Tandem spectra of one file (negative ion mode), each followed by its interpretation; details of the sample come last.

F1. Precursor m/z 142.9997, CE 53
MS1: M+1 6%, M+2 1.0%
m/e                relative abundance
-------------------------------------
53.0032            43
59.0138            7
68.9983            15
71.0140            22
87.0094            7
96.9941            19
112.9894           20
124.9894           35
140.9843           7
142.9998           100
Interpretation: Mass differences fit H2O to 124.9894, CH2O to 112.9894, CH2O2 to 96.9941, C2H2O3 to 68.9983. Fragments with one fitting formula: 71.0140 C3H3O2-. tR 123 s.

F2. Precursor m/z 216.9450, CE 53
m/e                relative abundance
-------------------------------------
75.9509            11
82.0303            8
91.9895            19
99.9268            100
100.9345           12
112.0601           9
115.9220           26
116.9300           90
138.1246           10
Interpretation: Reads as inorganic or metal-containing ion. (p = 0.80). tR 117 s.

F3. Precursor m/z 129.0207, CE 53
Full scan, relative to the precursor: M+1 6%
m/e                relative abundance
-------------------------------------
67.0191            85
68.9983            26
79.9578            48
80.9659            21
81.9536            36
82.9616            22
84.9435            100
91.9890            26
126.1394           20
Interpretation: Reads as inorganic or metal-containing ion. This scan alone may not settle the call. (p = 0.78). tR 127 s.

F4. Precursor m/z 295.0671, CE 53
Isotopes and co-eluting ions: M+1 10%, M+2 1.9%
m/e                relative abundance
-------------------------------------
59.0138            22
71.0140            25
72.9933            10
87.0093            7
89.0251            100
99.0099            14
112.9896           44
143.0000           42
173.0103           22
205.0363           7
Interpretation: Likely formula C10H16O10 ([M-H]-, ion C10H15O10-). (p = 0.85). tR 123 s.

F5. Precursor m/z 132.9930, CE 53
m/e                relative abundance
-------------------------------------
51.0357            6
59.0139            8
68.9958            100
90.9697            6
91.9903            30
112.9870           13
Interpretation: Fragments with one fitting formula: 59.0139 C2H3O2-. The spectrum may be mixed. tR 111 s.

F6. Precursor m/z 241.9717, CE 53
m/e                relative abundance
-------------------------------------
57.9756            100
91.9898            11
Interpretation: Reads as inorganic or metal-containing ion. (p = 0.65). tR 117 s.

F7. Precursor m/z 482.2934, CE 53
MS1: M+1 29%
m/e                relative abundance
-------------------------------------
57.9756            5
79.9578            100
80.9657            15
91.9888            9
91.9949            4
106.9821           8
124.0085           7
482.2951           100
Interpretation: Ranked ion formulas (unconfirmed): C26H44NO5S- (42% of fragment height). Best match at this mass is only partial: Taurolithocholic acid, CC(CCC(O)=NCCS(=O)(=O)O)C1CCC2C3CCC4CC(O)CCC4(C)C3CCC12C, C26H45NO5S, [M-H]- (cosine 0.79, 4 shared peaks). tR 117 s.

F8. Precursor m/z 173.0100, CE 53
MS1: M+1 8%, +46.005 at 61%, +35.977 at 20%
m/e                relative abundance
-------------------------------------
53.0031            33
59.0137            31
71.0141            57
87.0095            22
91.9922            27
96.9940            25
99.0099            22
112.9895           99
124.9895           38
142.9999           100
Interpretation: Mass differences fit CH2O to 142.9999, C2H4O2 to 112.9895, C2H2O3 to 99.0099, C3H2O3 to 87.0095. Ion formula C6H5O6-; adduct and structure open. tR 121 s.

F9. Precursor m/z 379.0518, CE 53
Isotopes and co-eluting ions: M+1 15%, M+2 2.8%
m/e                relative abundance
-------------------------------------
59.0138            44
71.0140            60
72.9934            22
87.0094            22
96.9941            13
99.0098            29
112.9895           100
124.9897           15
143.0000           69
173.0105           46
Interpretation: Fragments with one fitting formula: 72.9934 C2HO3-, 71.0140 C3H3O2-, 59.0138 C2H3O2-. tR 124 s.

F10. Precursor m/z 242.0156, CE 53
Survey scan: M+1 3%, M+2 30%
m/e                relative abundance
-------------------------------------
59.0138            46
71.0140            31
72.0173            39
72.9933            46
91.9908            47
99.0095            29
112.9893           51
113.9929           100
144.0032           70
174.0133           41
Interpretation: Unassigned. tR 124 s.

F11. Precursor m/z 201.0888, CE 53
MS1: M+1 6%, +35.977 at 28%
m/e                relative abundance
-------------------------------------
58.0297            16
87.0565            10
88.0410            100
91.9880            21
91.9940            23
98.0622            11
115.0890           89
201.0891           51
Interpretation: Mass differences fit C3H2O3 to 115.0890. Likely 2-[[(2S)-2-acetamidopropanoyl]amino]propanoic acid, CC(=O)NC(C)C(=O)NC(C)C(=O)O or a close isomer (C8H14N2O4, [M-H]-). tR 110 s.

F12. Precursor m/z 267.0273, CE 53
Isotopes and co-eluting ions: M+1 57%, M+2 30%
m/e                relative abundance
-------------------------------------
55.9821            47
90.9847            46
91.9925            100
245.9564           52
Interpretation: Reads as inorganic or metal-containing ion. (p = 0.65). tR 118 s.

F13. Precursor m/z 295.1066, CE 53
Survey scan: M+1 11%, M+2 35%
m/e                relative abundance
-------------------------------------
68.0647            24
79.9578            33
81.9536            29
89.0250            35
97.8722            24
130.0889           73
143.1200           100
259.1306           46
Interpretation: Mass differences fit HCl to 259.1306. Likely formula C11H20N2O5 ([M+Cl]-, ion C11H20ClN2O5-). Some main peaks are unassigned, so the spectrum may be mixed. tR 111 s.

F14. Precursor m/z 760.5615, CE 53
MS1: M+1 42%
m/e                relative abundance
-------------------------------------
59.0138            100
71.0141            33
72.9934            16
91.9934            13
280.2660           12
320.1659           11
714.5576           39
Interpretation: Mass differences fit CH2O2 to 714.5576. Fragments with one fitting formula: 72.9934 C2HO3-, 71.0141 C3H3O2-, 59.0138 C2H3O2-. tR 107 s.

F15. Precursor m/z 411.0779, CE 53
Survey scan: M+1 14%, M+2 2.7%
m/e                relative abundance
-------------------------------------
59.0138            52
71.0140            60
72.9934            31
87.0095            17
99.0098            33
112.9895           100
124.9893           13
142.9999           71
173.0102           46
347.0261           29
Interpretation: Tentative composition C14H19O14-. (p = 0.75). tR 124 s.

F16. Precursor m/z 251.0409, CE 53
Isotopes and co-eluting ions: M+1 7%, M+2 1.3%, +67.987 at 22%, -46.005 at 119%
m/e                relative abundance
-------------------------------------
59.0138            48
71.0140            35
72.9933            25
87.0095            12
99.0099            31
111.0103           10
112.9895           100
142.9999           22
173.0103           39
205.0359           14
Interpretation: Mass differences fit CH2O2 to 205.0359. Tentative composition C8H11O9-. (p = 0.89). tR 124 s.

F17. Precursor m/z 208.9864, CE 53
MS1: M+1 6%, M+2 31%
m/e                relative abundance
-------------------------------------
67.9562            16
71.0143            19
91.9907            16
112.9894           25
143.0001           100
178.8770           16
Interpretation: Tentative composition C6H6ClO6-. Another ion of the same compound would help confirm this. Some main peaks are unassigned, so the spectrum may be mixed. tR 127 s.

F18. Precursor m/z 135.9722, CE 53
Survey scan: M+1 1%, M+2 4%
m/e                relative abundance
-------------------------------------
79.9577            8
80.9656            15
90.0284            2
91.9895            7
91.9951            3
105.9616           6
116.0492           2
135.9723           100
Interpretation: Reads as inorganic or metal-containing ion. (p = 0.80). tR 107 s.

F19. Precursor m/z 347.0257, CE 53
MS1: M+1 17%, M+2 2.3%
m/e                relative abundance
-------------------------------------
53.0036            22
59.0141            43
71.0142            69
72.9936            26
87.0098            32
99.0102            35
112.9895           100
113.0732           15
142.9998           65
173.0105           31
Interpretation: Tentative composition C12H11O12-. tR 126 s.

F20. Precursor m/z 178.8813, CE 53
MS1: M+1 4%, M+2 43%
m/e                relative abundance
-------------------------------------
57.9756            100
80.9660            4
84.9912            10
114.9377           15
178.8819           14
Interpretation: Reads as inorganic or metal-containing ion. (p = 0.80). tR 114 s.

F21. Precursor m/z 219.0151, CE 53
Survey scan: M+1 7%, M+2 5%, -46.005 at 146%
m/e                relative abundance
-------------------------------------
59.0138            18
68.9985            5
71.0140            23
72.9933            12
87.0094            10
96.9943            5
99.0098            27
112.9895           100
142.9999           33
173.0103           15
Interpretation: Mass differences fit CH2O2 to 173.0103. Ion formula C7H7O8-; adduct and structure open. tR 123 s.

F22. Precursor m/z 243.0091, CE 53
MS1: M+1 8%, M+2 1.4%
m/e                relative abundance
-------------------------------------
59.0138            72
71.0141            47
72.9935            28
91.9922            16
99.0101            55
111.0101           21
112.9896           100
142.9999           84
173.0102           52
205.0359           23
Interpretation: Fragments with one fitting formula: 72.9935 C2HO3-, 71.0141 C3H3O2-, 59.0138 C2H3O2-. tR 120 s.

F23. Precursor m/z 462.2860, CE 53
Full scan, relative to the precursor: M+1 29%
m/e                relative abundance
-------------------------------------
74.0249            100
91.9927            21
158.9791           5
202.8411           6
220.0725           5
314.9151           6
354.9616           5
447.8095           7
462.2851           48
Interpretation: Tentative composition C26H40NO6-. (p = 0.60). tR 111 s.
Chance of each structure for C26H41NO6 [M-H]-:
- 7-oxo-glycodeoxycholate, CC(CCC(=O)NCC(=O)O)C1CCC2C3C(=O)CC4CC(O)CCC4(C)C3CC(O)C12C, p=0.25
- not listed, p=0.75

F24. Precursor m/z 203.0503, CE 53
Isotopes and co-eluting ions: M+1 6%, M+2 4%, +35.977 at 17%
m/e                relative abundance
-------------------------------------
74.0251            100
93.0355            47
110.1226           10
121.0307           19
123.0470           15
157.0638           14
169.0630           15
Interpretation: Mass differences fit H2S to 169.0630. Fragments with one fitting formula: 74.0251 C2H4NO2-. Possible markers: 74.0251 (glycinate). tR 107 s.

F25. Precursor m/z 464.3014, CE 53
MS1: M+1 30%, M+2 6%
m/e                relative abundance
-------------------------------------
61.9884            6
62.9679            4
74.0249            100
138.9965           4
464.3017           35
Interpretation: [M-H]- of C26H43NO6; a weak lead is glycocholic acid, CC(CCC(=O)NCC(=O)O)C1CCC2C3C(O)CC4CC(O)CCC4(C)C3CC(O)C12C or something close to it. Class: Steroids and steroid derivatives. (p = 0.59). tR 107 s.
Chance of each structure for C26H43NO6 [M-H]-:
- CC(CCC(=O)NCC(=O)O)C1CCC2C3CC(O)C4CC(O)CCC4(C)C3CC(O)C12C, p=0.17
- glycohyocholic acid, CC(CCC(=O)NCC(=O)O)C1CCC2C3C(O)C(O)C4CC(O)CCC4(C)C3CCC12C, p=0.13
- CC(CCC(=O)NCC(=O)O)C1CCC2C3(O)CCC4CC(O)CCC4(C)C3CC(O)C12C, p=0.08
- glycocholic acid, CC(CCC(=O)NCC(=O)O)C1CCC2C3C(O)CC4CC(O)CCC4(C)C3CC(O)C12C, p=0.04
- not listed, p=0.58

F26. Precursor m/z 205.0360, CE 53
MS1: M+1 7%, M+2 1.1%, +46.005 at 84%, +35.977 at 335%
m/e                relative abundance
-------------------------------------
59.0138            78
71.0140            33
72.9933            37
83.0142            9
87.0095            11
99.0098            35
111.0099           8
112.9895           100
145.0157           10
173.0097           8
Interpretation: Mass differences fit C5H8O4 to 72.9933. Likely formula C7H10O7 ([M-H]-, ion C7H9O7-). (p = 0.95). tR 123 s.

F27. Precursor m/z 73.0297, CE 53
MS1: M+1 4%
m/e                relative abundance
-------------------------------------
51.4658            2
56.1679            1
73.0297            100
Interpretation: Ion formula C3H5O2-; adduct and structure open. This scan alone may not settle the call. tR 114 s.

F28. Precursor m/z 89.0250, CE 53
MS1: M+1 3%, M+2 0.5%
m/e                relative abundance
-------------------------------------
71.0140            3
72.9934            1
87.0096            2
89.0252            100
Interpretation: Mass differences fit H2O to 71.0140. Likely formula C3H6O3 ([M-H]-, ion C3H5O3-). (p = 0.84). tR 113 s.
Chance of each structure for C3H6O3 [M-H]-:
- Lactic acid, CC(O)C(=O)O, p=0.24
- 1,1-dihydroxypropan-2-one, CC(=O)C(O)O, p=0.08
- Dihydroxyacetone, O=C(CO)CO, p=0.06
- prop-2-ene-1,1,2-triol, C=C(O)C(O)O, p=0.05
- 3,3-dihydroxypropanal, O=CCC(O)O, p=0.04
- not listed, p=0.53

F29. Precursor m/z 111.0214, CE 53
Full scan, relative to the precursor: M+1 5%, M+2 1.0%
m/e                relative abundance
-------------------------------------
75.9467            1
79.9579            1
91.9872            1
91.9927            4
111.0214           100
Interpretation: Reads as inorganic or metal-containing ion. (p = 0.65). tR 114 s.

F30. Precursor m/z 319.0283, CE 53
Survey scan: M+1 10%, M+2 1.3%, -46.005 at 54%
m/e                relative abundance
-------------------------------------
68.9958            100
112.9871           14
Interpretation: Tentative composition C9H10F3O9-. Another ion of the same compound would help confirm this. (p = 0.85). tR 127 s.

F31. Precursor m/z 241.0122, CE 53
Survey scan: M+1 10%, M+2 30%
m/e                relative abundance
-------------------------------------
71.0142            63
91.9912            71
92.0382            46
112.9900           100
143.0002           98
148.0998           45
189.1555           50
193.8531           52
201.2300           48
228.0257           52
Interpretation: Tentative composition C7H10ClO7-. Another ion of the same compound would help confirm this. Some main peaks are unassigned, so the spectrum may be mixed. tR 117 s.

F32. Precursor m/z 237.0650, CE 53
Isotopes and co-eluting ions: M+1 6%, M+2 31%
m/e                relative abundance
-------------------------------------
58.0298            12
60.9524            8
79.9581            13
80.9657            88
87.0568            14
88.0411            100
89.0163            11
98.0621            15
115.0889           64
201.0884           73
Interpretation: Mass differences fit HCl to 201.0884. Likely 2-[[(2S)-2-acetamidopropanoyl]amino]propanoic acid, CC(=O)NC(C)C(=O)NC(C)C(=O)O or a close isomer (C8H14N2O4, [M+Cl]-). (p = 0.72). tR 114 s.
Chance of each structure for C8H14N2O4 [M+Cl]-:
- 2-[[(2S)-2-acetamidopropanoyl]amino]propanoic acid, CC(=O)NC(C)C(=O)NC(C)C(=O)O, p=0.72
- not listed, p=0.28

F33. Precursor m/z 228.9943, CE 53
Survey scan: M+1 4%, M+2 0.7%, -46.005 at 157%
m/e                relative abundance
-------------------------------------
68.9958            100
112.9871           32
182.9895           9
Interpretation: Ion formula C4H3F6O4-; adduct and structure open. Class: Organooxygen compounds. (p = 0.99). tR 120 s.

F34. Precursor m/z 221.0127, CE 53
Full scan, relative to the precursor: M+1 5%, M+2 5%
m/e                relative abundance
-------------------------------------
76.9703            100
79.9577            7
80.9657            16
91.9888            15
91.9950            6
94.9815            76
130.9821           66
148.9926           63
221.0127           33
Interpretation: Reads as inorganic or metal-containing ion. (p = 0.80). tR 107 s.

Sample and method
MS platform: Thermo Q Exactive Orbitrap
Run type: pooled QC
This injection: material: Duodenum; sample source: Quality Control; treatment group: Quality Control
Study: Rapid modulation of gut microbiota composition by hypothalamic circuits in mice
